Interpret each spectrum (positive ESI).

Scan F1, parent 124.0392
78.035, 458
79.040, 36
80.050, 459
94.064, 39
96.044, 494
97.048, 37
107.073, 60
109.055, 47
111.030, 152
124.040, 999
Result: [M+H]+ of C6H5NO2, probably nicotinic acid, O=C(O)c1cccnc1. Class: Pyridines and derivatives. This scan alone may not settle the call. Confidence 0.75. RT 0.3 min.
Annotated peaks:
  124.040 C6H6NO2+ precursor
  111.030 C5H5NO2+•
  96.044 C5H6NO+ (CO lost)
  80.050 C5H6N+ (CO2 lost)
Structure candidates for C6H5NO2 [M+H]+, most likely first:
  nicotinic acid, O=C(O)c1cccnc1 (0.75)
  1,4-dihydrofuro[3,4-b]pyrrol-6-one, O=C1OCc2cc[nH]c21 (0.03)
  not listed (0.22)

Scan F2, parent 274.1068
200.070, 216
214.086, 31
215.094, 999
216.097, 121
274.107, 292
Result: C15H16NO4+; most likely C15H15NO4 as [M+H]+. No structure assigned. Confidence 0.75. RT 0.4 min.
Annotated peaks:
  274.107 C15H16NO4+ precursor
  215.094 C13H13NO2+•
  200.070 C12H10NO2+ (C3H6O2 lost)

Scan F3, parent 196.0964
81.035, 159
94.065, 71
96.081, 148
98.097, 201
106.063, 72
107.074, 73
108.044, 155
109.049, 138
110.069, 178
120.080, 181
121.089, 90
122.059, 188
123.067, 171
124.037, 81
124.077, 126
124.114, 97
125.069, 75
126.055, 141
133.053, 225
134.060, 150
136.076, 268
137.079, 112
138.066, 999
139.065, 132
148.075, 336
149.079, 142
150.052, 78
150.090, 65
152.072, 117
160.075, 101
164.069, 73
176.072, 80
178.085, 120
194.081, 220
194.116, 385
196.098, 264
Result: Tentative composition C10H14NO3+. RT 0.4 min.

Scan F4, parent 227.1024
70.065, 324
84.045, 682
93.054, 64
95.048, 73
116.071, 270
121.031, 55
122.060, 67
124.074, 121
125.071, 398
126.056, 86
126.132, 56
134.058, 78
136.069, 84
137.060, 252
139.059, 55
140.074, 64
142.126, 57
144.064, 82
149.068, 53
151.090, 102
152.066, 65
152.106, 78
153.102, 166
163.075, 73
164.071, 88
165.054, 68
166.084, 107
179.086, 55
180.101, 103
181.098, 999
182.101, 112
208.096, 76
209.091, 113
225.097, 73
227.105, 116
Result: Tentative composition C10H15N2O4+. This spectrum alone may not be enough to confirm it. Confidence 0.72. RT 0.5 min.
Annotated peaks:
  227.105 C10H15N2O4+ precursor
  209.091 C10H13N2O3+ (H2O lost)
  165.054 C9H9O3+ (CH6N2O lost)
  164.071 C9H10NO2+ (CH5NO2 lost)
  153.102 C8H13N2O+ (C2H2O3 lost)
  152.106 C9H14NO+ (CHNO3 lost)
  137.060 C8H9O2+ (C2H6N2O2 lost)
  125.071 C6H9N2O+ (C4H6O3 lost)
  122.060 C7H8NO+ (C3H7NO3 lost)
  95.048 C6H7O+ (C4H8N2O3 lost)
  93.054 C3H9O3+ (C7H6N2O lost)
  84.045 C4H6NO+ (C6H9NO3 lost)
  70.065 C4H8N+ (C6H7NO4 lost)

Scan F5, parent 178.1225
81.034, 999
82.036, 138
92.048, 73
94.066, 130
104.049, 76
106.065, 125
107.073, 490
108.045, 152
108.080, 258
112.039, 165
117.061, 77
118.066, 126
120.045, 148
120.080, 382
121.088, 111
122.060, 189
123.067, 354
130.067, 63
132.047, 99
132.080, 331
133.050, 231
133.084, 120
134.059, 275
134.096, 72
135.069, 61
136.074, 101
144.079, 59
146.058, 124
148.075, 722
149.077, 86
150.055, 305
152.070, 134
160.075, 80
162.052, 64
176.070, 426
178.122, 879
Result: C11H16NO+; most likely C11H15NO as [M+H]+. No structure assigned. Confidence 0.88. RT 0.5 min.
Annotated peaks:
  178.122 C11H16NO+ precursor
  148.075 C9H10NO+ (C2H6 lost)
  134.096 C9H12N+ (C2H4O lost)
  134.059 C8H8NO+ (C3H8 lost)
  132.080 C9H10N+ (C2H6O lost)
  123.067 C7H9NO+•
  122.060 C7H8NO+ (C4H8 lost)
  121.088 C8H11N+•
  120.080 C8H10N+ (C3H6O lost)
  108.080 C7H10N+ (C4H6O lost)
  108.045 C6H6NO+ (C5H10 lost)
  107.073 C7H9N+•
  106.065 C7H8N+ (C4H8O lost)
  104.049 C7H6N+ (C4H10O lost)
  92.048 C6H6N+ (C5H10O lost)

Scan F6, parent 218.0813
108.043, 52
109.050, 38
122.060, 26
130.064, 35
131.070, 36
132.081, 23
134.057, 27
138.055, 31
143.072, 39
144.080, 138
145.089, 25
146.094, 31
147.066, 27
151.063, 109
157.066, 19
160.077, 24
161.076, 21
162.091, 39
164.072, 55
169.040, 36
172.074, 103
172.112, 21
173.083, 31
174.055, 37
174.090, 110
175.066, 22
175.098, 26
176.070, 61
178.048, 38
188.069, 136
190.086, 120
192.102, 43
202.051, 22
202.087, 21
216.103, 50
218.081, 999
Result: C12H12NO3+; most likely C12H11NO3 as [M+H]+. No structure assigned. This scan alone may not settle the call. Confidence 0.77. RT 0.6 min.
Annotated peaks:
  218.081 C12H12NO3+ precursor
  190.086 C11H12NO2+ (CO lost)
  176.070 C10H10NO2+ (C2H2O lost)
  174.055 C10H8NO2+ (C2H4O lost)
  173.083 C11H11NO+•
  172.074 C11H10NO+ (CH2O2 lost)
  162.091 C10H12NO+ (C2O2 lost)
  151.063 C8H9NO2+•
  145.089 C10H11N+•
  144.080 C10H10N+ (C2H2O3 lost)
  143.072 C10H9N+•
  138.055 C7H8NO2+ (C5H4O lost)
  132.081 C9H10N+ (C3H2O3 lost)
  130.064 C9H8N+ (C3H4O3 lost)
  122.060 C7H8NO+ (C5H4O2 lost)
  108.043 C6H6NO+ (C6H6O2 lost)

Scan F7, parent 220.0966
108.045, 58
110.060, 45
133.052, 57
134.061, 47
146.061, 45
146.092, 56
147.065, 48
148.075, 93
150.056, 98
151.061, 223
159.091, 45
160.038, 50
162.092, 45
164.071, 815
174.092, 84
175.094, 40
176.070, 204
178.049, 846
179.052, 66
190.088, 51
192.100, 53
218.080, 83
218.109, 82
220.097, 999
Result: Tentative composition C12H14NO3+. This spectrum alone may not be enough to confirm it. Confidence 0.76. RT 0.9 min.
Annotated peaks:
  220.097 C12H14NO3+ precursor
  178.049 C9H8NO3+ (C3H6 lost)
  176.070 C10H10NO2+ (C2H4O lost)
  164.071 C9H10NO2+ (C3H4O lost)
  162.092 C10H12NO+ (C2H2O2 lost)
  151.061 C8H9NO2+•
  148.075 C9H10NO+ (C3H4O2 lost)
  110.060 C6H8NO+ (C6H6O2 lost)
  108.045 C6H6NO+ (C6H8O2 lost)

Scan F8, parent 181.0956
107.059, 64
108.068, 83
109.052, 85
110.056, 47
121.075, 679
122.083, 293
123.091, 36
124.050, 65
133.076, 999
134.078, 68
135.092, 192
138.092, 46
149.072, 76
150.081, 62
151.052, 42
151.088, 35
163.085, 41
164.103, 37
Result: Mass differences fit C2H4O2 to 121.075. Small ions: 135.092 C8H11N2+, 133.076 C8H9N2+, 124.050 C5H6N3O+. No confident formula. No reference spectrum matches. RT 1.0 min.

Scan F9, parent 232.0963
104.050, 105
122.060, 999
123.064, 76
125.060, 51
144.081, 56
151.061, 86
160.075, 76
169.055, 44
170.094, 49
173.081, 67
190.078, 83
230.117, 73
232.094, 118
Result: Tentative composition C13H14NO3+. Confidence 0.83. RT 1.0 min.
Annotated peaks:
  232.094 C13H14NO3+ precursor
  160.075 C10H10NO+ (C3H4O2 lost)
  144.081 C10H10N+ (C3H4O3 lost)
  125.060 C7H9O2+ (C6H5NO lost)
  122.060 C7H8NO+ (C6H6O2 lost)
  104.050 C7H6N+ (C6H8O3 lost)

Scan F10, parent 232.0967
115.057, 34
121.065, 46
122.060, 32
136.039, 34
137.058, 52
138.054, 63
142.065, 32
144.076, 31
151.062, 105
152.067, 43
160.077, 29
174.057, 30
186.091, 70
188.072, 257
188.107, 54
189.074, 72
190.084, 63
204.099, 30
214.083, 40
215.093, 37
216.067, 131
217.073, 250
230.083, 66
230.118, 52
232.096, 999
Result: Composition C13H14NO3+; not identified further. This scan alone may not settle the call. RT 1.4 min.

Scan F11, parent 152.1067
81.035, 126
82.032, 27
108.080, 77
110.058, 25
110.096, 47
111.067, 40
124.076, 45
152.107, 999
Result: C9H14NO+; most likely C9H13NO as [M+H]+. No structure assigned. This scan alone may not settle the call. Confidence 0.82. RT 1.4 min.
Annotated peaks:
  152.107 C9H14NO+ precursor
  124.076 C7H10NO+ (C2H4 lost)
  110.096 C7H12N+ (C2H2O lost)
  108.080 C7H10N+ (C2H4O lost)
Structure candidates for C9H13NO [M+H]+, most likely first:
  1-furfurylpyrrolidine, c1coc(CN2CCCC2)c1 (0.20)
  not listed (0.80)

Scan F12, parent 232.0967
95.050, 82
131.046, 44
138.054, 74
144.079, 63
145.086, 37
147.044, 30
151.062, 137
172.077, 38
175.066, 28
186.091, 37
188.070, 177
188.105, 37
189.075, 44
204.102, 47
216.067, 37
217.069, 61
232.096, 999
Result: C13H14NO3+; most likely C13H13NO3 as [M+H]+. No structure assigned. This scan alone may not settle the call. Confidence 0.79. RT 1.5 min.
Annotated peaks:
  232.096 C13H14NO3+ precursor
  204.102 C12H14NO2+ (CO lost)
  188.070 C11H10NO2+ (C2H4O lost)
  186.091 C12H12NO+ (CH2O2 lost)
  151.062 C8H9NO2+•
  147.044 C9H7O2+ (C4H7NO lost)
  138.054 C7H8NO2+ (C6H6O lost)
  95.050 C6H7O+ (C7H7NO2 lost)

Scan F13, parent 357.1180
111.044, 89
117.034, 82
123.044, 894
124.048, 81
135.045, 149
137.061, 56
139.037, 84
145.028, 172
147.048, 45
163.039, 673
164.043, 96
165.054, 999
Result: Tentatively O=C(CCc1ccc(O)c(O)c1)OC1CC(O)(C(=O)O)CC(O)C1O or a related isomer (C16H20O9, [M+H]+). Confidence 0.51. RT 1.9 min.
Annotated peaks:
  165.054 C9H9O3+ (C7H12O6 lost)
  163.039 C9H7O3+ (C7H14O6 lost)
  145.028 C9H5O2+
  135.045 C8H7O2+
  123.044 C7H7O2+
  111.044 C6H7O2+
Structure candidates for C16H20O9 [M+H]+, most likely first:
  O=C(CCc1ccc(O)c(O)c1)OC1CC(O)(C(=O)O)CC(O)C1O (0.36)
  O=C(CCc1ccc(O)c(O)c1)OC1C(O)CC(O)(C(=O)O)CC1O (in silico) (0.03)
  not listed (0.61)

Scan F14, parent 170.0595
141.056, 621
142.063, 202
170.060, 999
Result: C11H8NO+; most likely C11H7NO as [M+H]+. No structure assigned. This scan alone may not settle the call. Confidence 0.77. RT 2.6 min.
Annotated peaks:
  170.060 C11H8NO+ precursor
  141.056 C10H7N+•

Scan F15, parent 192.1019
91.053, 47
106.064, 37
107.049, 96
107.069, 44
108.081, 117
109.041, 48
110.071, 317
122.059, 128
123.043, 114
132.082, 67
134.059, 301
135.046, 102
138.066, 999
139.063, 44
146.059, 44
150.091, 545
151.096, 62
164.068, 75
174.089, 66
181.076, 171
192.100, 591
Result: Composition C11H14NO2+; not identified further. This scan alone may not settle the call. Confidence 0.97. RT 2.6 min.
Annotated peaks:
  192.100 C11H14NO2+ precursor
  150.091 C9H12NO+ (C2H2O lost)
  138.066 C8H10O2+•
  134.059 C8H8NO+ (C3H6O lost)
  123.043 C7H7O2+ (C4H7N lost)
  108.081 C7H10N+ (C4H4O2 lost)
  107.049 C7H7O+ (C4H7NO lost)
  91.053 C7H7+ (C4H7NO2 lost)

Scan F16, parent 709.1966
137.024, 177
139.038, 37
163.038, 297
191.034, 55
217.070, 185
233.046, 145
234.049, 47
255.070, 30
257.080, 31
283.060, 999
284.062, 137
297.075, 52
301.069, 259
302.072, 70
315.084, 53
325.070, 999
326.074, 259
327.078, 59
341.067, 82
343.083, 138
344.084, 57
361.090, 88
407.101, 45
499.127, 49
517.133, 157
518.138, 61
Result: C32H37O18+; most likely C32H36O18 as [M+H]+. No structure assigned. Confidence 0.84. RT 2.8 min.
Annotated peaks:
  517.133 C25H25O12+ (C7H12O6 lost)
  499.127 C18H27O16+
  407.101 C12H23O15+
  361.090 C18H17O8+
  325.070 C18H13O6+
  301.069 C16H13O6+
  297.075 C17H13O5+
  283.060 C16H11O5+
  217.070 C9H13O6+
  191.034 C10H7O4+
  163.038 C9H7O3+
  137.024 C7H5O3+

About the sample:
Source given for the study: food metagenome
Mass spectrometer: maXis
Study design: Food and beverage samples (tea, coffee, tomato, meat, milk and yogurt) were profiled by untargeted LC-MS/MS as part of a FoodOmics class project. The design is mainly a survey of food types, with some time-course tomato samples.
Run details: material: coffee; method: C18 reversed-phase UHPLC, maXis Impact, positive mode; extract: ethanol
Study: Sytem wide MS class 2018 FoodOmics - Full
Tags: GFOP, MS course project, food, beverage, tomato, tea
